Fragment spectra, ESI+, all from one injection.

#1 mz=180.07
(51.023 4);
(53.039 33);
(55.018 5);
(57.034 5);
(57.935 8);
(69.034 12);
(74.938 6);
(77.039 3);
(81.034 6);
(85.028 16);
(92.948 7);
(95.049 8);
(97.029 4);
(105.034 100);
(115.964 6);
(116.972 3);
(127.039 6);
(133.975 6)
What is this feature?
Small ions: 57.034 C3H5O+. Formula: undetermined. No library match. Retention 752 s.

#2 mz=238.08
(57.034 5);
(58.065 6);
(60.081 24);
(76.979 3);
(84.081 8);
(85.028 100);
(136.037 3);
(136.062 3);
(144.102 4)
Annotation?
Small ions: 85.028 C4H5O2+, 84.081 C5H10N+, 60.081 C3H10N+, 58.065 C3H8N+, 57.034 C3H5O+. Formula: undetermined. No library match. Retention 759 s.

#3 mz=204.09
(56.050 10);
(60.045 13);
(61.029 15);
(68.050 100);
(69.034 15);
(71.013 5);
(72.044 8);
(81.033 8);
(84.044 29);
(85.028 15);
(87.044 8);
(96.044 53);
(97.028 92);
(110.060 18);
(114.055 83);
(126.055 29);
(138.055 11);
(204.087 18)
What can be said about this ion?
Small ions: 138.055 C7H8NO2+, 110.060 C6H8NO+, 96.044 C5H6NO+, 84.044 C4H6NO+, 81.033 C5H5O+, 72.044 C3H6NO+, 69.034 C4H5O+, 68.050 C4H6N+, 60.045 C2H6NO+, 56.050 C3H6N+. Formula: undetermined. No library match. Retention 750 s.

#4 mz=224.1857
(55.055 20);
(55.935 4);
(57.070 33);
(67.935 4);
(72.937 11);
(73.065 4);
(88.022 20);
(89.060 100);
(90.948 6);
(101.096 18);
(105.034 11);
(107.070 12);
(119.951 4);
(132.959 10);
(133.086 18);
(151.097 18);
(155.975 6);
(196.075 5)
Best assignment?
Small ions: 151.097 C6H15O4+, 107.070 C4H11O3+. Formula: undetermined. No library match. Retention 744 s.

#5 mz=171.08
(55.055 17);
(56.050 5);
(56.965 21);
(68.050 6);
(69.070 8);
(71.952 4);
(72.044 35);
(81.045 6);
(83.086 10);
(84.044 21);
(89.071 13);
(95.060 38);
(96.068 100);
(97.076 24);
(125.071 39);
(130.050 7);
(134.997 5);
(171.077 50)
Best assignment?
Small ions: 83.086 C6H11+, 69.070 C5H9+, 55.055 C4H7+. Formula: undetermined. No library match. Retention 752 s.

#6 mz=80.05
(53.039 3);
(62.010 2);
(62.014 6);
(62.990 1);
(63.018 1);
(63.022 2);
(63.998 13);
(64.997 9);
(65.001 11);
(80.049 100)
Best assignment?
Small ions: 53.039 C4H5+. Formula: undetermined. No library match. Retention 748 s.

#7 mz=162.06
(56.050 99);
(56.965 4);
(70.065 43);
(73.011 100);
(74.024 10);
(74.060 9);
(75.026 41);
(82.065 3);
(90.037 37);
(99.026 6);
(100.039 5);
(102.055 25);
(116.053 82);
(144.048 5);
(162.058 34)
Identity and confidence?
Small ions: 102.055 C4H8NO2+, 74.060 C3H8NO+, 74.024 C2H4NO2+, 70.065 C4H8N+, 56.050 C3H6N+. Formula: undetermined. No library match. Retention 766 s.

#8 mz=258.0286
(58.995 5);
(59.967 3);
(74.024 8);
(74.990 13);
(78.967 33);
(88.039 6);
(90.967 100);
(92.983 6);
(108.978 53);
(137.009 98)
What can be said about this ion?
Small ions: 88.039 C3H6NO2+, 74.024 C2H4NO2+. Formula: undetermined. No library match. Retention 739 s.

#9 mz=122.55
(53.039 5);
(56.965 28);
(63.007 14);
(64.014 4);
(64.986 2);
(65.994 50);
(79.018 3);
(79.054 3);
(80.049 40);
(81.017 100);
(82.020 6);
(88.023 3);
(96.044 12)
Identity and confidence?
Formula: undetermined. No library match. Retention 744 s.

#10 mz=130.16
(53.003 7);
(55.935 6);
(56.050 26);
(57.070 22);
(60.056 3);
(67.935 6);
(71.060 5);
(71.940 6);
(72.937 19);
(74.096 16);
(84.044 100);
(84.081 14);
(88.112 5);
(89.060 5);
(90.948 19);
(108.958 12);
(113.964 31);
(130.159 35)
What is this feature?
Small ions: 74.096 C4H12N+, 57.070 C4H9+. Formula: undetermined. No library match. Retention 744 s.

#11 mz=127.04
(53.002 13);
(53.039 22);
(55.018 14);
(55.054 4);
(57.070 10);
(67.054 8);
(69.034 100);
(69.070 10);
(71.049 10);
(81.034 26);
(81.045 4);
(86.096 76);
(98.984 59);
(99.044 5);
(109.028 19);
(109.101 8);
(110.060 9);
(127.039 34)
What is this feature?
Small ions: 109.028 C6H5O2+, 81.034 C5H5O+, 71.049 C4H7O+, 69.034 C4H5O+, 67.054 C5H7+, 55.018 C3H3O+, 53.039 C4H5+. Formula: undetermined. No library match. Retention 758 s.

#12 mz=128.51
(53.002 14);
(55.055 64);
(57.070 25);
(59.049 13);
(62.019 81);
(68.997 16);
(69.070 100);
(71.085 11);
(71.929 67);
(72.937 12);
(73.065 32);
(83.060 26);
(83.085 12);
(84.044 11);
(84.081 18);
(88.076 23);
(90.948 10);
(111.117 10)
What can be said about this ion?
Formula: undetermined. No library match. Retention 766 s.

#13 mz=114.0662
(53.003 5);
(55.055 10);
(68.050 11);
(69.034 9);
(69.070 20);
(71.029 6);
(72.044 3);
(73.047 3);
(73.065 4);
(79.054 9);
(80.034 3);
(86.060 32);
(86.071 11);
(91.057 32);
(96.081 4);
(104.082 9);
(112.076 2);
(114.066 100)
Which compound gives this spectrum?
Small ions: 86.071 C3H8N3+, 86.060 C4H8NO+, 73.065 C4H9O+, 72.044 C3H6NO+, 69.070 C5H9+, 69.034 C4H5O+, 68.050 C4H6N+, 55.055 C4H7+. Formula: undetermined. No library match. Retention 741 s.

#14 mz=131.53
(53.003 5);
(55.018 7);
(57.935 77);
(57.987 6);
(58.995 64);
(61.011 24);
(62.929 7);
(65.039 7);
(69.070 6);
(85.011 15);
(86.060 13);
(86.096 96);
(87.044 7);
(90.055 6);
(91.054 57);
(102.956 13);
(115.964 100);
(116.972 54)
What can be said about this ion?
Formula: undetermined. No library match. Retention 763 s.

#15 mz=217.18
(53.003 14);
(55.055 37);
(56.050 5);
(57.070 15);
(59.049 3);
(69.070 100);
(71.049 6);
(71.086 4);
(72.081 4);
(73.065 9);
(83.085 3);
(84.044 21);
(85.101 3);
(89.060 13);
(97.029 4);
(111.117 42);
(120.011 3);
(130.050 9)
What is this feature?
Small ions: 111.117 C8H15+, 89.060 C4H9O2+, 73.065 C4H9O+, 71.049 C4H7O+, 69.070 C5H9+, 57.070 C4H9+, 55.055 C4H7+. Formula: undetermined. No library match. Retention 750 s.

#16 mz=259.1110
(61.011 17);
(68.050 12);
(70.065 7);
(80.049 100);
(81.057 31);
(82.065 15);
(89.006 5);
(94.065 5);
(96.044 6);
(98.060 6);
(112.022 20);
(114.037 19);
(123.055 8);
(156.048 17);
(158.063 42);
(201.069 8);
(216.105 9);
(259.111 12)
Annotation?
Small ions: 123.055 C6H7N2O+, 98.060 C5H8NO+, 96.044 C5H6NO+, 82.065 C5H8N+, 80.049 C5H6N+, 70.065 C4H8N+, 68.050 C4H6N+. Formula: undetermined. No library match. Retention 758 s.

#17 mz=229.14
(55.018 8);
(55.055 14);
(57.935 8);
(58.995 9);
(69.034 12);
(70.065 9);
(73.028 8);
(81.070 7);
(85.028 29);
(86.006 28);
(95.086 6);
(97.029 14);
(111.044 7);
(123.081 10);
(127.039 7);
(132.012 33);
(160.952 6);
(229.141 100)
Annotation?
Formula: undetermined. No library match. Retention 751 s.

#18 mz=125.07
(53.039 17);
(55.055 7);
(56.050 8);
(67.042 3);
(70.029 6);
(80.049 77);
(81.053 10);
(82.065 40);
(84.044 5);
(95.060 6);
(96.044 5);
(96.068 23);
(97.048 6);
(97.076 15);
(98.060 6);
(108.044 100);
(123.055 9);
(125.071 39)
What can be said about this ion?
Small ions: 123.055 C6H7N2O+, 108.044 C6H6NO+, 98.060 C5H8NO+, 97.076 C5H9N2+, 96.044 C5H6NO+, 95.060 C5H7N2+, 84.044 C4H6NO+, 82.065 C5H8N+, 80.049 C5H6N+, 70.029 C3H4NO+, 56.050 C3H6N+, 55.055 C4H7+, 53.039 C4H5+. Formula: undetermined. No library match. Retention 743 s.

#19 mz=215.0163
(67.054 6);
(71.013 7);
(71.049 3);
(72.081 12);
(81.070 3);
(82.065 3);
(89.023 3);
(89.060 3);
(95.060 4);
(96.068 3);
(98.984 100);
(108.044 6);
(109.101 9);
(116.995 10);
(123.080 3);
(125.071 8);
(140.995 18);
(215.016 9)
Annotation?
Small ions: 71.013 C3H3O2+. Formula: undetermined. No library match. Retention 757 s.

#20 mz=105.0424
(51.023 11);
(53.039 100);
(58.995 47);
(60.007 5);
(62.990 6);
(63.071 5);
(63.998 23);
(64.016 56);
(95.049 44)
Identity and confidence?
Small ions: 53.039 C4H5+, 51.023 C4H3+. Formula: undetermined. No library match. Retention 745 s.

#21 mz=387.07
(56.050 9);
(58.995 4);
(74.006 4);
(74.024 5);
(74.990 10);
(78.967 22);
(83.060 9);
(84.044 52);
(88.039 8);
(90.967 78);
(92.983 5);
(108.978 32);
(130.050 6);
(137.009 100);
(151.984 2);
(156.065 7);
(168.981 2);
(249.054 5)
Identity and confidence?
Small ions: 156.065 C7H10NO3+, 130.050 C5H8NO3+, 88.039 C3H6NO2+, 84.044 C4H6NO+, 83.060 C4H7N2+, 56.050 C3H6N+. Formula: undetermined. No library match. Retention 749 s.

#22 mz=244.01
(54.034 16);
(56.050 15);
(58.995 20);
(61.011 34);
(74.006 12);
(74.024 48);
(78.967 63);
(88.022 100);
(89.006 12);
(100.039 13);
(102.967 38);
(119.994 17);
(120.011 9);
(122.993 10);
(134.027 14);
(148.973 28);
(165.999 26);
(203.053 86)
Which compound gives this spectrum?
Small ions: 100.039 C4H6NO2+, 74.024 C2H4NO2+, 54.034 C3H4N+. Formula: undetermined. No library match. Retention 753 s.

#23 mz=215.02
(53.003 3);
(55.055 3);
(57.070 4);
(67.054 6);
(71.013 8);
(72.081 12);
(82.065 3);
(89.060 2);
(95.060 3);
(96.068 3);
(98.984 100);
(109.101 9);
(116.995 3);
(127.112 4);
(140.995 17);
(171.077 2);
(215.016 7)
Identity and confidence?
Small ions: 71.013 C3H3O2+, 67.054 C5H7+. Formula: undetermined. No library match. Retention 745 s.

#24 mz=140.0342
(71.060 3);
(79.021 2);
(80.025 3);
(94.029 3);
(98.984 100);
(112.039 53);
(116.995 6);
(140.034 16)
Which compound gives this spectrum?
Small ions: 112.039 C5H6NO2+. Formula: undetermined. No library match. Retention 761 s.

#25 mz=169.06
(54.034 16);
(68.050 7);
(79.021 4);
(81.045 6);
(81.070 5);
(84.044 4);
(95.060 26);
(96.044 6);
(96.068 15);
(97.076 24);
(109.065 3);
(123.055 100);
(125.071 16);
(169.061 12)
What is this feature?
Small ions: 125.071 C6H9N2O+, 123.055 C6H7N2O+, 97.076 C5H9N2+, 96.044 C5H6NO+, 95.060 C5H7N2+, 81.045 C4H5N2+, 68.050 C4H6N+, 54.034 C3H4N+. Formula: undetermined. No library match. Retention 765 s.

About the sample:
Acquired on: Q Exactive
Run details: method: MS/MS fragmentation, positive mode; run type: standard; material: metabolite standard mixture 3 (sugars, organic acids, phosphates, nucleotides)
Study: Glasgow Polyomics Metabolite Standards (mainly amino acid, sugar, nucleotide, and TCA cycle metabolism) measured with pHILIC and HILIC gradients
